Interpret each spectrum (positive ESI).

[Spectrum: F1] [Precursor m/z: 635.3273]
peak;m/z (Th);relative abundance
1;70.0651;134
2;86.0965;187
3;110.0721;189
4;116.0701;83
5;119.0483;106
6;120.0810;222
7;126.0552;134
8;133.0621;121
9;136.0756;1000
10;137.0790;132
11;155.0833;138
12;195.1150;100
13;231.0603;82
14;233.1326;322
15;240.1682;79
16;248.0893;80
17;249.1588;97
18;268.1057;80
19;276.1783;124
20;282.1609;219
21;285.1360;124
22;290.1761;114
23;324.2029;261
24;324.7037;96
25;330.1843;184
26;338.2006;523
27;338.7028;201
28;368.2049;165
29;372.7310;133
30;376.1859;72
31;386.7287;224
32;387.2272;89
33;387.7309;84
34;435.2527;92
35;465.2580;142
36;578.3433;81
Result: Small ions: 116.0701 C5H10NO2+, 86.0965 C5H12N+, 70.0651 C4H8N+. Commonly read as 86.0965 (leucine or isoleucine immonium), though other structures fit. It comes off at 4.0 min.

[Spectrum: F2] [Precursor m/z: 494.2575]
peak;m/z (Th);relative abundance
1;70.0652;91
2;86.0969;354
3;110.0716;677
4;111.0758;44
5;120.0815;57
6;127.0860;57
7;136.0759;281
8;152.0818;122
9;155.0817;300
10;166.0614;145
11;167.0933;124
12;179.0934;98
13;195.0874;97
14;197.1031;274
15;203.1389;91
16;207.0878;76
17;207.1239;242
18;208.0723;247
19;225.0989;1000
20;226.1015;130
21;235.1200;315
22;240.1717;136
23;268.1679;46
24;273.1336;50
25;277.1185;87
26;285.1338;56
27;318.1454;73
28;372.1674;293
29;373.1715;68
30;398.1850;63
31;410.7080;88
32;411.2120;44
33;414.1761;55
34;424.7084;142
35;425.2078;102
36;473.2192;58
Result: Small ions: 120.0815 C8H10N+, 86.0969 C5H12N+, 70.0652 C4H8N+. Commonly read as 86.0969 (leucine or isoleucine immonium), though other structures fit. It comes off at 4.0 min.

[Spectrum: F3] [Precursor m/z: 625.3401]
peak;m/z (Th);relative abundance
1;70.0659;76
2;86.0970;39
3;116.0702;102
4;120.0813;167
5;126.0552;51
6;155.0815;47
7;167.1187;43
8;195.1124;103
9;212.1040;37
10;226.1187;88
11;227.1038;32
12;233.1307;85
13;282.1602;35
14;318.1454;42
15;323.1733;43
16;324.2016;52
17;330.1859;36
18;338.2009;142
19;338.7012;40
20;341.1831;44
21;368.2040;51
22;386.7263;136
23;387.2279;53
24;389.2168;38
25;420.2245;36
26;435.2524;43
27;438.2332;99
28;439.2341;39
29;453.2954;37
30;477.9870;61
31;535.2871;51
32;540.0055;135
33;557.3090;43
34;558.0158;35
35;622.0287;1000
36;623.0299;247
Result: Small ions: 120.0813 C8H10N+, 116.0702 C5H10NO2+, 70.0659 C4H8N+. Commonly read as 120.0813 (phenylalanine immonium), though other structures fit. It comes off at 4.0 min.

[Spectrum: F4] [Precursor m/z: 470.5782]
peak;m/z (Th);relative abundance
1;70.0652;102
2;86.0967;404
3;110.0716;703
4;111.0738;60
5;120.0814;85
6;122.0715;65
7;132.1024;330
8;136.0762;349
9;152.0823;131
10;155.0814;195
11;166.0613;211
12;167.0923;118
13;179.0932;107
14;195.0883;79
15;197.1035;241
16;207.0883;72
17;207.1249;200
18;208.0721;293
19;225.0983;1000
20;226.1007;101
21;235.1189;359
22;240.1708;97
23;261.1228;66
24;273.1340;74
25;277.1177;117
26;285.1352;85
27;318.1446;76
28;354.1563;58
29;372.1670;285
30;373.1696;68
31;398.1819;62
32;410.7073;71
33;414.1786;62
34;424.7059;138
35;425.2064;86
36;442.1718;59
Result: Small ions: 120.0814 C8H10N+, 86.0967 C5H12N+, 70.0652 C4H8N+. Commonly read as 86.0967 (leucine or isoleucine immonium), though other structures fit. It comes off at 4.0 min.

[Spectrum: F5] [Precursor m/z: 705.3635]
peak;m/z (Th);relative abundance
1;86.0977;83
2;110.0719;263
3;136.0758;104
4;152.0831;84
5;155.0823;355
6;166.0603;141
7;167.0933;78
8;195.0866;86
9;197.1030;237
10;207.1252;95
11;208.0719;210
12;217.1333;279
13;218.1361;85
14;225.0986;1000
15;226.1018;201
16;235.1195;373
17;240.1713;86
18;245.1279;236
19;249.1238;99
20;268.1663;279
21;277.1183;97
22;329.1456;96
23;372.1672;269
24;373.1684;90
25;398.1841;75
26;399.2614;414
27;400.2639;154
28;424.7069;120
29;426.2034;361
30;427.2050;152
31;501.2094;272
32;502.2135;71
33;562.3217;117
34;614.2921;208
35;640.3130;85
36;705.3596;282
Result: Small ions: 86.0977 C5H12N+. It comes off at 4.1 min.

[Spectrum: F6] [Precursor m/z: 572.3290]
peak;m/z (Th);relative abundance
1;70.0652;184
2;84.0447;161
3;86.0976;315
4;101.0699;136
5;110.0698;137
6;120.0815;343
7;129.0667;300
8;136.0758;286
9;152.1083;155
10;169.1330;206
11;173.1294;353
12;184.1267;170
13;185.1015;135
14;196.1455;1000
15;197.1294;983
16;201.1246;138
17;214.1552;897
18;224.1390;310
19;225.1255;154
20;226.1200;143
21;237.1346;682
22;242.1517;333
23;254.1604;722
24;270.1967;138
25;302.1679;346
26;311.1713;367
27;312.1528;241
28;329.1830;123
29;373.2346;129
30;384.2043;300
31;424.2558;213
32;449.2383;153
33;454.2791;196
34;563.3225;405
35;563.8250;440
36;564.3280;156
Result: Small ions: 120.0815 C8H10N+, 101.0699 C4H9N2O+, 86.0976 C5H12N+, 84.0447 C4H6NO+, 70.0652 C4H8N+. Commonly read as 120.0815 (phenylalanine immonium), 86.0976 (leucine or isoleucine immonium), 84.0447 (glutamate or glutamine fragment), though other structures fit. It comes off at 4.1 min.

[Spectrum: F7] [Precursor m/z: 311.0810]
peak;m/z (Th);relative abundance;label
1;92.0498;232;C6H6N+ (piece *c1ccc(N)cc1)
2;108.0447;460;C6H6NO+
3;109.0477;34;
4;127.0502;52;C5H7N2O2+ (C7H8N2O2S lost)
5;141.0535;37;
6;154.0614;140;C6H8N3O2+ (piece *Nc1cc(OC)nc(OC)n1)
7;155.0684;84;
8;156.0114;439;C6H6NO2S+ (piece *S(=O)(=O)c1ccc(N)cc1)
9;156.0767;1000;C6H10N3O2+ (piece *Nc1cc(OC)nc(OC)n1)
10;157.0146;23;
11;157.0797;70;
12;173.0589;122;
13;218.0237;96;C6H8N3O4S+ (piece *S(=O)(=O)Nc1cc(OC)nc(OC)n1)
14;230.0805;63;
15;245.1038;154;C12H13N4O2+ (H2O2S lost)
16;311.0807;189;C12H15N4O4S+ (precursor)
Result: Likely Sulfadimethoxine, COc1cc(NS(=O)(=O)c2ccc(N)cc2)nc(OC)n1 (C12H14N4O4S, [M+H]+). Likely class: Benzene and substituted derivatives. It comes off at 4.1 min.
Structure candidates for C12H14N4O4S [M+H]+, most likely first: Sulfadimethoxine, COc1cc(NS(=O)(=O)c2ccc(N)cc2)nc(OC)n1 (0.79); sulphamoprine, COc1cc(OC)nc(NS(=O)(=O)c2ccc(N)cc2)n1 (0.09); Sulfadoxine, COc1ncnc(NS(=O)(=O)c2ccc(N)cc2)c1OC (0.05); none of these (0.07)

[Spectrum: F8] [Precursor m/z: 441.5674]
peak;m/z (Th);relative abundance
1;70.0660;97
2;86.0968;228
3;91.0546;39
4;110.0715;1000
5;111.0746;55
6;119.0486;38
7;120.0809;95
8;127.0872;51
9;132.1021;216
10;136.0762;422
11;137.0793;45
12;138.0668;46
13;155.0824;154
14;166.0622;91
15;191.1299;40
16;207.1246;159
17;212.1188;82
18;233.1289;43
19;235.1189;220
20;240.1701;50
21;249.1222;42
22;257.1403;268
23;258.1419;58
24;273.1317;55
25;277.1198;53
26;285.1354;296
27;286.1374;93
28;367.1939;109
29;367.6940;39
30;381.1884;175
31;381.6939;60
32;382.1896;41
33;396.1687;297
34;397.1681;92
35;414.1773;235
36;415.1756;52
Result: Small ions: 86.0968 C5H12N+, 70.0660 C4H8N+. Commonly read as 86.0968 (leucine or isoleucine immonium), though other structures fit. It comes off at 4.1 min.

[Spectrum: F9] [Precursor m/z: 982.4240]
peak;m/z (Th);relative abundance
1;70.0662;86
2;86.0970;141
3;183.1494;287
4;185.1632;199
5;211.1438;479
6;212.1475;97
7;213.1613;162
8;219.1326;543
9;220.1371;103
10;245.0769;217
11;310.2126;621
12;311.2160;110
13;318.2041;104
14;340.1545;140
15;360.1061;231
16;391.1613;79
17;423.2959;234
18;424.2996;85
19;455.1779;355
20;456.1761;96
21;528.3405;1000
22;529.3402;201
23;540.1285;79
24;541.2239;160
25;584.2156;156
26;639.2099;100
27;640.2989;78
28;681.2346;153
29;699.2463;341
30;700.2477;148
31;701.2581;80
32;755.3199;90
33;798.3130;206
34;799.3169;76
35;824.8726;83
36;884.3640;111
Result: Small ions: 86.0970 C5H12N+, 70.0662 C4H8N+. It comes off at 4.1 min.

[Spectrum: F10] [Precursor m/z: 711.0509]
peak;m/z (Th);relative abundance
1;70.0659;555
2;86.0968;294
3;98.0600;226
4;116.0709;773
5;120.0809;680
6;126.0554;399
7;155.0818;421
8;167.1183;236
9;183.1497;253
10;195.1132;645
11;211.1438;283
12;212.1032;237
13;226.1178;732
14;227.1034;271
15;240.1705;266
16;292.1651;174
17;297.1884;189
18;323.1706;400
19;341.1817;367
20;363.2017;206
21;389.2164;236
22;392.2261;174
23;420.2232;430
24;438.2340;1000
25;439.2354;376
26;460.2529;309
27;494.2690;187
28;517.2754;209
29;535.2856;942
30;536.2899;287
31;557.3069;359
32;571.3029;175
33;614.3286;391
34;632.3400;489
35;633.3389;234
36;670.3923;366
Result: Small ions: 116.0709 C5H10NO2+, 86.0968 C5H12N+, 70.0659 C4H8N+. Commonly read as 86.0968 (leucine or isoleucine immonium), 70.0659 (proline immonium), though other structures fit. It comes off at 4.1 min.

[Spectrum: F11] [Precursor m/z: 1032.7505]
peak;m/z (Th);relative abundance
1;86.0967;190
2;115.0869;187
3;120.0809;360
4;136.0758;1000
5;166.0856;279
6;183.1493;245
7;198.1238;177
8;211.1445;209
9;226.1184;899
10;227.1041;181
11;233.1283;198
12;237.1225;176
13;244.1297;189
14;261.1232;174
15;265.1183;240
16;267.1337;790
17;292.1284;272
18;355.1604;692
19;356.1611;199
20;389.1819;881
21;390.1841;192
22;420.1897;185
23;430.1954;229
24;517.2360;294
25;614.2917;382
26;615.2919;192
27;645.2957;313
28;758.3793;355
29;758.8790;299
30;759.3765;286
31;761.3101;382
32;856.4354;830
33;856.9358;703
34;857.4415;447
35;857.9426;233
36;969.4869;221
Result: Small ions: 115.0869 C5H11N2O+, 86.0967 C5H12N+. Commonly read as 86.0967 (leucine or isoleucine immonium), though other structures fit. It comes off at 4.1 min.

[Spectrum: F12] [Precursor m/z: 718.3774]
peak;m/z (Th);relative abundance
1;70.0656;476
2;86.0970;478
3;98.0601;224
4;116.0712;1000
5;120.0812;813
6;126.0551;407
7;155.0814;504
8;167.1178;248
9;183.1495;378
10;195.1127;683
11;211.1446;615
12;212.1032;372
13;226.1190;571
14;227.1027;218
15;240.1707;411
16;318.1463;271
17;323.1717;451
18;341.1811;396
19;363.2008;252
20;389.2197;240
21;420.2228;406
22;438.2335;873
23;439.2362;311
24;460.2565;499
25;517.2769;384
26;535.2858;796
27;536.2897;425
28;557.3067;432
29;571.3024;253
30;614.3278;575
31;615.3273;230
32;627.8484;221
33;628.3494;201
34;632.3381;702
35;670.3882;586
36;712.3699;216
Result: Small ions: 120.0812 C8H10N+, 116.0712 C5H10NO2+, 86.0970 C5H12N+, 70.0656 C4H8N+. Commonly read as 120.0812 (phenylalanine immonium), 86.0970 (leucine or isoleucine immonium), 70.0656 (proline immonium), though other structures fit. It comes off at 4.1 min.

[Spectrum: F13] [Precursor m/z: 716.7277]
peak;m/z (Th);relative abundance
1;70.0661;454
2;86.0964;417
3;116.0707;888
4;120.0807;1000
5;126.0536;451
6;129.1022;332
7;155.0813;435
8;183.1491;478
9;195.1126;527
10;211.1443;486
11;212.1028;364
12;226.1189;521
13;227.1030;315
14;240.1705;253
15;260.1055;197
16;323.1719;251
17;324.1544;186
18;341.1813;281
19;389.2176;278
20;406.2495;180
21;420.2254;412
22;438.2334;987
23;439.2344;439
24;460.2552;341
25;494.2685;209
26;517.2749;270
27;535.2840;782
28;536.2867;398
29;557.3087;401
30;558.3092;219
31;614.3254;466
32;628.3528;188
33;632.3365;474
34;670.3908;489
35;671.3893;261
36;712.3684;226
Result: Small ions: 116.0707 C5H10NO2+, 86.0964 C5H12N+, 70.0661 C4H8N+. Commonly read as 86.0964 (leucine or isoleucine immonium), 70.0661 (proline immonium), though other structures fit. It comes off at 4.2 min.

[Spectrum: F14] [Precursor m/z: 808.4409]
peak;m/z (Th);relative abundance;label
1;86.0971;290;C5H12N+
2;120.0811;399;C8H10N+
3;199.0717;171;
4;199.1796;135;C11H23N2O+
5;201.1234;123;C9H17N2O3+
6;217.0818;229;
7;219.1344;140;
8;227.1747;156;C12H23N2O2+
9;233.1651;271;C14H21N2O+
10;261.1599;508;C15H21N2O2+
11;312.1555;875;
12;313.1577;170;
13;330.1664;1000;
14;331.1690;204;
15;348.1898;231;
16;374.2431;242;
17;398.2302;155;
18;431.2268;143;
19;443.2610;241;
20;449.2379;375;
21;459.2228;431;
22;460.2256;144;
23;461.2746;182;
24;477.2329;736;
25;478.2362;189;
26;545.2933;168;
27;562.3226;378;
28;563.3243;149;
29;572.3035;445;
30;573.3084;164;
31;590.3164;836;
32;591.3179;296;
33;685.3888;188;
34;703.3992;395;
35;704.4042;179;
36;808.4412;249;C38H62N7O12+ (precursor)
Result: Likely formula C38H61N7O12 ([M+H]+, ion C38H62N7O12+). It comes off at 4.2 min.

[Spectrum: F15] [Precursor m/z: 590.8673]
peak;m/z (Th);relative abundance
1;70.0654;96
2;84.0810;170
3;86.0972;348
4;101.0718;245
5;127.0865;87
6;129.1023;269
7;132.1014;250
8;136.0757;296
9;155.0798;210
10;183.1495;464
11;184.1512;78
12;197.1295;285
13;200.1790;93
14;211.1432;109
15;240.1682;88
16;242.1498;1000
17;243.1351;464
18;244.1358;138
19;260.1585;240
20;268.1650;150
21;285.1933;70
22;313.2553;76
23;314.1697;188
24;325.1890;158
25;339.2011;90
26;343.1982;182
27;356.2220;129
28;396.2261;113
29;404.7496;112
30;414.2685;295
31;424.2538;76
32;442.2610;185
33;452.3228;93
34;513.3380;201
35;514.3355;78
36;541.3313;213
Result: Small ions: 101.0718 C4H9N2O+, 86.0972 C5H12N+, 84.0810 C5H10N+, 70.0654 C4H8N+. Commonly read as 86.0972 (leucine or isoleucine immonium), 84.0810 (lysine or pipecolate immonium), though other structures fit. It comes off at 4.2 min.

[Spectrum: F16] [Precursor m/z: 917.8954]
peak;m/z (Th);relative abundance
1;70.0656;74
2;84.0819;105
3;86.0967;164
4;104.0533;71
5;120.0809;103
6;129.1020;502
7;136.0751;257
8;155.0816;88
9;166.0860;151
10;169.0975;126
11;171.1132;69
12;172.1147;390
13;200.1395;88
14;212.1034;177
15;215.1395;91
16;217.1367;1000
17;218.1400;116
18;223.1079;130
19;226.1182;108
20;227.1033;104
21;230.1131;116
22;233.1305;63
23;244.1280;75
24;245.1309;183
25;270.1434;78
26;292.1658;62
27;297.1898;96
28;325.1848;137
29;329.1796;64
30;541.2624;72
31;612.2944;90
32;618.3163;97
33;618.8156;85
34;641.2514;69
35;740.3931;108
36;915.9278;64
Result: Small ions: 86.0967 C5H12N+, 84.0819 C5H10N+, 70.0656 C4H8N+. Commonly read as 86.0967 (leucine or isoleucine immonium), though other structures fit. It comes off at 4.2 min.

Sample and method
Sample origin: Homo sapiens
Instrument: maXis
Extract: methanol
Time: time point 7
Material: saliva
Project: SEED - Saliva Metabolomics
